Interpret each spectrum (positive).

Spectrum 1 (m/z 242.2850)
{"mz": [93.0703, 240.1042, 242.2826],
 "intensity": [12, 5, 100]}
Ion formula C16H36N+; adduct and structure open. A better scan would help confirm this. tR 5.9 min.

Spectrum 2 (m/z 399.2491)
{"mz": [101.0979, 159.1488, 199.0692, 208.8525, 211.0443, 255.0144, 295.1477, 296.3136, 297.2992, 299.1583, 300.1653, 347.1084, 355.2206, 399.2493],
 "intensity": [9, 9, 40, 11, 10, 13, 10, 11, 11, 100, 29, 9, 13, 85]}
Ion formula C18H40O7P+; adduct and structure open. Some main peaks are unassigned, so the spectrum may be mixed. tR 6.1 min.

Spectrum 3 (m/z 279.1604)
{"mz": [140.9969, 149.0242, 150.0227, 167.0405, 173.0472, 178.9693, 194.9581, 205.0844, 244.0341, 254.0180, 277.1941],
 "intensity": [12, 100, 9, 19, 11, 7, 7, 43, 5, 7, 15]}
Ion C16H23O4+, likely [M+H]+ of C16H22O4; structure open. Class: Benzene and substituted derivatives. A better scan would help confirm this. Estimated probability 0.82. tR 6.2 min.
Chance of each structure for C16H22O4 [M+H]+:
0.30 Dibutyl phthalate, CCCCOC(=O)c1ccccc1C(=O)OCCCC
0.03 Diisobutyl phthalate, CC(C)COC(=O)c1ccccc1C(=O)OCC(C)C
0.67 other

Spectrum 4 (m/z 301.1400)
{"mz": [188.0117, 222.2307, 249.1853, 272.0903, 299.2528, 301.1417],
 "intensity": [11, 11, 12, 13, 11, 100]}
Best ion formula, uncertain: C16H22NaO4+. A better scan would help confirm this. tR 6.2 min.

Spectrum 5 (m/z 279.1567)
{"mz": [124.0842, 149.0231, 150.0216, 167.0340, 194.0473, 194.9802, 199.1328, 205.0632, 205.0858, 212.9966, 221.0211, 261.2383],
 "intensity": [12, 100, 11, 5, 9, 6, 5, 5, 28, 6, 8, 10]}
Ion C16H23O4+, likely [M+H]+ of C16H22O4; structure open. Class: Benzene and substituted derivatives. A better scan would help confirm this. Estimated probability 0.81. tR 6.2 min.
Chance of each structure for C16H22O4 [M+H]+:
0.30 Dibutyl phthalate, CCCCOC(=O)c1ccccc1C(=O)OCCCC
0.03 Diisobutyl phthalate, CC(C)COC(=O)c1ccccc1C(=O)OCC(C)C
0.67 other

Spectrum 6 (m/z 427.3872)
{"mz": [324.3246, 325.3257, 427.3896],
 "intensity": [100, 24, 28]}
[M+H]+ of C25H50N2O3; a weak lead is carboxymethyl-dimethyl-[3-(octadecanoylamino)propyl]azanium, CCCCCCCCCCCCCCCCCC(=O)NCCC[N+](C)(C)CC(=O)[O-] or something close to it. Estimated probability 0.69. tR 6.4 min.
Chance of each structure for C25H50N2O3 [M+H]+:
0.69 carboxymethyl-dimethyl-[3-(octadecanoylamino)propyl]azanium, CCCCCCCCCCCCCCCCCC(=O)NCCC[N+](C)(C)CC(=O)[O-]
0.06 CC(C)CCCCCCCCCCCCCCC(=O)NCCC[N+](C)(C)CC(=O)[O-]
0.25 other

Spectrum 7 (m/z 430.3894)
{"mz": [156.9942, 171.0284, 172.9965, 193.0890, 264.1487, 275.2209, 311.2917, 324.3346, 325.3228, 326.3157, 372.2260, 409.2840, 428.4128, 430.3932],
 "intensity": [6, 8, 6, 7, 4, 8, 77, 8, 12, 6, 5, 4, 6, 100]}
Ranked ion formulas (unconfirmed): C25H52NO4+ (40% of fragment height). tR 6.5 min.

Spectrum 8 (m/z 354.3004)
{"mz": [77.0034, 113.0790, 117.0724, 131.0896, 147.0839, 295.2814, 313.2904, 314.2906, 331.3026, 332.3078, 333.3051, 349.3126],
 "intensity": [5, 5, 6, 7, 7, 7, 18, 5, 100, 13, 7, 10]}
Best ion formula, uncertain: C21H40NO3+. Some main peaks are unassigned, so the spectrum may be mixed. tR 7.5 min.

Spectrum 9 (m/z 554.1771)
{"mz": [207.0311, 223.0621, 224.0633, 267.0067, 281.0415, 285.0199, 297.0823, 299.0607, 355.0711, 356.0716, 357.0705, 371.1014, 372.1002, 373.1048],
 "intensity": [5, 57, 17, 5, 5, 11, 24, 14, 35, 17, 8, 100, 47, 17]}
Likely siloxane background ion. Estimated probability 0.95. tR 7.5 min.

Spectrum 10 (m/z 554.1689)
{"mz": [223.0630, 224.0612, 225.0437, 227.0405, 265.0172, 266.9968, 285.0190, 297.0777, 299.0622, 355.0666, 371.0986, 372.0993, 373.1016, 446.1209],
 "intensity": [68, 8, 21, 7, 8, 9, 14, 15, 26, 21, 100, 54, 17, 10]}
Likely siloxane background ion. Estimated probability 0.95. tR 7.5 min.

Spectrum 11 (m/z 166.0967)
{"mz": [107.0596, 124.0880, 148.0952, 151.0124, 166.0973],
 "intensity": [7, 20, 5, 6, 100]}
Best ion formula, uncertain: C8H12N3O+. A better scan would help confirm this. tR 7.9 min.

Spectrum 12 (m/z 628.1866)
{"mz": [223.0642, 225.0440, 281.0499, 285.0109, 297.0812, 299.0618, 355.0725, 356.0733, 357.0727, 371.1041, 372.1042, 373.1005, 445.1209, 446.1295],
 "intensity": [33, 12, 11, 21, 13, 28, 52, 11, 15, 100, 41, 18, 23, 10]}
Unassigned. tR 8.0 min.

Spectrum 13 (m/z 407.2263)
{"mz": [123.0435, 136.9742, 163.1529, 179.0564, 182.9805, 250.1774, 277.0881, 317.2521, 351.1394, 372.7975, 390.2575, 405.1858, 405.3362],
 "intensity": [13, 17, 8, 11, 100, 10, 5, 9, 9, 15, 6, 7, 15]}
Best ion formula, uncertain: C20H39O4S2+. A better scan would help confirm this. Some main peaks are unassigned, so the spectrum may be mixed. tR 8.1 min.

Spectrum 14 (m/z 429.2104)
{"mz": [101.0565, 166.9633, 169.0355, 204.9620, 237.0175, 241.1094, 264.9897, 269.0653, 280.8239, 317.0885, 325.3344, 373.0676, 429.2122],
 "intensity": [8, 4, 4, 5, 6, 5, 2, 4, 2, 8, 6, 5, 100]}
Best ion formula, uncertain: C20H38NaO4S2+. This ion alone may not settle the call. tR 8.1 min.

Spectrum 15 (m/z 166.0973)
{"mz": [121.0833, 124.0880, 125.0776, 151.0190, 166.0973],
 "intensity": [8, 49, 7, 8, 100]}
Best ion formula, uncertain: C8H12N3O+. tR 8.3 min.

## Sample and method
Mass spectrometer: maXis
Run type: blank
Dataset: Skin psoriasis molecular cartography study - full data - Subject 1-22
Tags: Skin, Psoriasis
